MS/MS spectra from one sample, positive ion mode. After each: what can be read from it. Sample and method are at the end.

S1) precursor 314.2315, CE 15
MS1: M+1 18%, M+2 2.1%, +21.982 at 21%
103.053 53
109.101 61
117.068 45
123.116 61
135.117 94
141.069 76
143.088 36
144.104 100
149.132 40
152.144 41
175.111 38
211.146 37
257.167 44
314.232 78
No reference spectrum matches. No formula scored well. Small ions: 152.144 C10H18N+, 149.132 C11H17+. Eluted at 392 s.

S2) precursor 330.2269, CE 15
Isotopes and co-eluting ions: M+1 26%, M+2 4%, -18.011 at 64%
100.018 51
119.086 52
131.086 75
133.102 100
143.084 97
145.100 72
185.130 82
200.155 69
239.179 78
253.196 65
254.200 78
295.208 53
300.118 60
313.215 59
Ion formula probably C17H32NO5+. This ion alone may not settle the call. Much of the strong signal is not assigned to this ion. Eluted at 374 s.

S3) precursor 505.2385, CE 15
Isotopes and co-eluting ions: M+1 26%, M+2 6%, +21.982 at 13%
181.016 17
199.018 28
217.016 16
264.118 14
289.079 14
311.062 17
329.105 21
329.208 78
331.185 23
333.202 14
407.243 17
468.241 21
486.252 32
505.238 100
Composition C25H38NaO9+; not identified further. A better scan would help confirm this. Eluted at 381 s.

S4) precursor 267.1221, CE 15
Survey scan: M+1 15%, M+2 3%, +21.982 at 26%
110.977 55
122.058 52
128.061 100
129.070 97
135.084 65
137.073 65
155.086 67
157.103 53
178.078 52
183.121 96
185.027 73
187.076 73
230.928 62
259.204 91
Ion formula probably C14H19O5+. Much of the strong signal is not assigned to this ion. Eluted at 385 s.

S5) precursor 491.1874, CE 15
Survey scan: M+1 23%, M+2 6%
141.069 12 C11H9+
195.067 5 C10H11O4+
197.056 6
201.089 6 C11H14NaO2+
229.085 10
230.085 6
314.177 8
315.155 100 C17H24NaO4+
315.191 7 C18H28NaO3+
316.160 30
317.135 37 C16H22NaO5+
317.171 17 C17H26NaO4+
471.395 7
491.187 62 precursor
Ion formula probably C23H32NaO10+. A better scan would help confirm this. Eluted at 393 s.

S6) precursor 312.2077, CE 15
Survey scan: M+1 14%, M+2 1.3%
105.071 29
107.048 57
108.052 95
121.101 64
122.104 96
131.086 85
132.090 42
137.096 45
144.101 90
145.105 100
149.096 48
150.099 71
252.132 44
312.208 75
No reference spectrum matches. No formula scored well. Small ions: 131.086 C10H11+. Eluted at 375 s.

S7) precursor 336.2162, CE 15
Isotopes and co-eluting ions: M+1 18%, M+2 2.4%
105.069 73 C8H9+
119.086 27 C9H11+
131.087 19 C10H11+
133.101 40 C10H13+
141.070 11 C11H9+
142.077 20
144.101 26 C7H14NO2+
147.117 19 C11H15+
148.121 12
157.101 10 C12H13+
175.111 21 C12H15O+
176.085 10
187.016 10
336.218 100 precursor
Ion formula probably C19H30NO4+. Eluted at 384 s.

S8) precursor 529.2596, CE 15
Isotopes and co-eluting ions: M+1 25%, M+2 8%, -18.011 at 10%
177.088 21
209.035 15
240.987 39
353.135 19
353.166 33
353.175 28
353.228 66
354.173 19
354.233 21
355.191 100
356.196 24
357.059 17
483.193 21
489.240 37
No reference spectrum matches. No formula scored well. Precursor loses C6H8O6 to 353.228. Eluted at 394 s.

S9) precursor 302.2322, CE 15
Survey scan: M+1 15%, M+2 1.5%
103.076 1 C5H11O2+
115.055 2 C9H7+
117.092 2 C6H13O2+
123.117 8 C9H15+
129.079 3
144.102 32 C7H14NO2+
145.107 2
159.139 5 C9H19O2+
185.096 2
195.070 1
201.053 3
243.159 27 C13H23O4+ loss of C3H9N
244.165 4
302.231 100 precursor
Probably CAR 9:0, C16H31NO4, as [M+H]+. Eluted at 387 s.

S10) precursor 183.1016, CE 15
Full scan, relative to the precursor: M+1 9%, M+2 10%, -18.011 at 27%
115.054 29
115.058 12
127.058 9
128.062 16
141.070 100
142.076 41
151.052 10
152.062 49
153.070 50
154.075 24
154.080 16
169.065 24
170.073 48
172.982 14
Ion formula probably C10H15O3+. A better scan would help confirm this. Much of the strong signal is not assigned to this ion. Eluted at 386 s.

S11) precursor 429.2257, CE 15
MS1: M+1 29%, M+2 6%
105.070 38 C8H9+
131.087 39
143.085 26 C11H11+
159.117 36 C12H15+
171.115 39
199.148 37 C15H19+
209.133 59 C16H17+
213.162 73
223.150 33 C17H19+
253.193 36 C19H25+
319.241 66
337.252 100
412.282 91
413.284 30
Ion formula probably C25H33O6+. A better scan would help confirm this. Eluted at 382 s.

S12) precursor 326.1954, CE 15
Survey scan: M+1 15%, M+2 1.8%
109.029 9 C6H5O2+
144.102 6 C7H14NO2+
145.102 1
157.904 3
165.091 100 C10H13O2+
166.095 11
169.094 1
183.102 79 C10H15O3+
184.105 9
209.875 1
216.928 1
227.884 1
267.122 10 C14H19O5+ loss of C3H9N
326.195 6 precursor
Ion formula probably C17H28NO5+. Eluted at 383 s.

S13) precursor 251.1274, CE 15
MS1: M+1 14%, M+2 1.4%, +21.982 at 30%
105.070 61 C8H9+
128.063 35
129.072 36
141.071 45 C11H9+
142.079 27
143.085 71 C11H11+
153.071 36 C12H9+ loss of C2H10O4
155.086 100 C12H11+ loss of C2H8O4
159.115 32
167.085 44 C13H11+ loss of CH8O4
168.090 30
181.103 33
182.109 26
197.130 30
Ion formula probably C14H19O4+. Eluted at 376 s.

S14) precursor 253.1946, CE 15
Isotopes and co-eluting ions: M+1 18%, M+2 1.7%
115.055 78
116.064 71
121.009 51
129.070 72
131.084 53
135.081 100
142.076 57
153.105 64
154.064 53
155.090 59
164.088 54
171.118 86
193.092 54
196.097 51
Ion formula probably C19H25+. This ion alone may not settle the call. Much of the strong signal is not assigned to this ion. Eluted at 382 s.

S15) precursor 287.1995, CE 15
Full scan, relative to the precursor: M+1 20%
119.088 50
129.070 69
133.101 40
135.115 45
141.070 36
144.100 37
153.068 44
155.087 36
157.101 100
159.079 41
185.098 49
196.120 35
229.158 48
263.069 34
Ion formula probably C19H27O2+. Much of the strong signal is not assigned to this ion. Eluted at 389 s.

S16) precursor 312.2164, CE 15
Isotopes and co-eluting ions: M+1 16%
105.071 16 C8H9+
107.085 5 C8H11+
117.070 5 C9H9+
123.117 32 C9H15+
129.079 5
133.101 23 C10H13+
144.102 62 C7H14NO2+
145.107 5
151.112 9 C10H15O+
244.051 6
253.139 5
253.144 19 C14H21O4+ loss of C3H9N
255.158 6 C14H23O4+ loss of C3H7N
312.217 100 precursor
Ion formula probably C17H30NO4+. Eluted at 392 s.

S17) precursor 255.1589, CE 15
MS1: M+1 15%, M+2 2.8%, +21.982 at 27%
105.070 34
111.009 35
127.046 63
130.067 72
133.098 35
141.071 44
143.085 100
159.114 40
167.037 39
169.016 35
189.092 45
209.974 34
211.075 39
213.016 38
Ion formula probably C14H23O4+. Possibly formed in the source. Much of the strong signal is not assigned to this ion. Eluted at 400 s.

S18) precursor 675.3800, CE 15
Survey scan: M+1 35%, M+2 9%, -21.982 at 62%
138.056 3 C7H8NO2+
244.079 7 C8H15NNaO6+
296.011 3
395.177 7
422.162 4
474.070 3
501.218 2 C24H34N2NaO8+
542.878 3
571.422 3
597.813 3
600.348 5 C32H51NNaO8+ loss of C2H5NO2
601.351 4
657.375 4 C34H54N2NaO9+ loss of H2O
675.381 100 precursor
Ion formula probably C34H56N2NaO10+. This ion alone may not settle the call. Eluted at 385 s.

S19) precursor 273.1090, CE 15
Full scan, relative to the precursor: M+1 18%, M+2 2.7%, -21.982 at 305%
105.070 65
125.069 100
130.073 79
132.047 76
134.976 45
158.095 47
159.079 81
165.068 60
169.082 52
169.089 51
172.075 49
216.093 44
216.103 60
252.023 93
Ion formula probably C14H18NaO4+. This ion alone may not settle the call. Much of the strong signal is not assigned to this ion. Eluted at 364 s.

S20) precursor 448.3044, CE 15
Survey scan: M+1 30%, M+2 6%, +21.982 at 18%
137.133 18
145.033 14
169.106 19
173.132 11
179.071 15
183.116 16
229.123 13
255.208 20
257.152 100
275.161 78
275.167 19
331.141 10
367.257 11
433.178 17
Ion formula probably C26H42NO5+. Eluted at 397 s.

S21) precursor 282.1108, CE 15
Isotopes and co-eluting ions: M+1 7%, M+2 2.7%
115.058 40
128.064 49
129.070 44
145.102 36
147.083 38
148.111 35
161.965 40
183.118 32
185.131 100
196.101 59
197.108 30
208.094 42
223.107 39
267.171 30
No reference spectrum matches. No formula scored well. Small ions: 145.102 C11H13+, 129.070 C10H9+. Eluted at 369 s.

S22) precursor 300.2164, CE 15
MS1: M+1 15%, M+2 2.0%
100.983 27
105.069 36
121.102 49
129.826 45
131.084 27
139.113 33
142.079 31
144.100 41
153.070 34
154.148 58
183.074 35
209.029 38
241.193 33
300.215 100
Composition C16H30NO4+; not identified further. A better scan would help confirm this. Much of the strong signal is not assigned to this ion. Eluted at 367 s.

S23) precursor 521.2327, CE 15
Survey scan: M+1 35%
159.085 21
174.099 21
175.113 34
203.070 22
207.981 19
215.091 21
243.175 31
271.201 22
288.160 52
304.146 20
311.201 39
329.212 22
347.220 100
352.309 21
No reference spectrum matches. No formula scored well. Eluted at 365 s.

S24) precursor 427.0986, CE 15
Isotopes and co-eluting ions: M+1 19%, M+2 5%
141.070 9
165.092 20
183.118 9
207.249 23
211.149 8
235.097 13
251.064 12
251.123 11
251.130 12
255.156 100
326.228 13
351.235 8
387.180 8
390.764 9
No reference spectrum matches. No formula scored well. Small ions: 141.070 C11H9+. Eluted at 363 s.

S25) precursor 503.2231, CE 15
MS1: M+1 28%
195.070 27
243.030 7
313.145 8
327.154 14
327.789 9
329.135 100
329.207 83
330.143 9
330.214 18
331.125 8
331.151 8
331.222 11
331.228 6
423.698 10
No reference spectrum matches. Ranked ion formulas (unconfirmed): C22H35N2O11+, score 0.10. Eluted at 391 s.

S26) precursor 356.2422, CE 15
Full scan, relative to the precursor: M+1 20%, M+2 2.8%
105.069 5 C8H9+
107.086 18 C8H11+
109.102 14 C8H13+
121.097 3
135.118 58 C10H15+
144.102 5 C7H14NO2+
153.129 12 C10H17O+
159.046 3
162.111 4 C7H16NO3+
198.071 3
211.100 3
297.175 3
337.149 4
356.243 100 precursor
Ion formula probably C19H34NO5+. A better scan would help confirm this. Eluted at 388 s.

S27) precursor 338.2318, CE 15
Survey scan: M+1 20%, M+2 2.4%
105.071 8 C8H9+
107.050 8 C7H7O+
107.086 36 C8H11+
121.101 9 C9H13+
136.123 8
144.102 30 C7H14NO2+
149.133 41 C11H17+
159.116 9 C12H15+
171.116 8 C13H15+
177.127 9 C12H17O+
279.155 21
279.162 28
280.164 13
338.232 100 precursor
Ion formula probably C19H32NO4+. Eluted at 395 s.
Structure candidates for C19H31NO4 [M+H]+, most likely first: C=CCC1CC(C)CC(C)(O)C1C(=O)N1C(=O)OCC1C(C)(C)C (0.14) | CCC(CO)NCC1C(=O)OC2CC3(C)CCCC(C)C34OC4C21 (0.04) | none of these (0.82)

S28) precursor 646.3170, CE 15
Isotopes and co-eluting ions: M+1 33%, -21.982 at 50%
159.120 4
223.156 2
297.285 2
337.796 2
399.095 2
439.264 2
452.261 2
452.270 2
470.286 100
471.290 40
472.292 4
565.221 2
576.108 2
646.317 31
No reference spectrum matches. No formula scored well. Precursor loses C6H8O6 to 470.286. Eluted at 396 s.

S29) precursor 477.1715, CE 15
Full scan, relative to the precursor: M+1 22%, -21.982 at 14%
165.091 1
301.140 100 C16H22NaO4+
302.143 16
303.148 1
303.156 2
357.173 2
477.171 5 precursor
Tentatively alpha-CEHC glucuronide, Cc1c(C)c2c(c(C)c1OC1OC(C(=O)O)C(O)C(O)C1O)CCC(C)(CCC(=O)O)O2 or a related isomer (C22H30O10, [M+Na]+). Likely class: Organooxygen compounds. Eluted at 377 s.
Structure candidates for C22H30O10 [M+Na]+, most likely first: alpha-CEHC glucuronide, Cc1c(C)c2c(c(C)c1OC1OC(C(=O)O)C(O)C(O)C1O)CCC(C)(CCC(=O)O)O2 (0.21) | none of these (0.79)

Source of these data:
MS platform: Waters SYNAPT G2-S
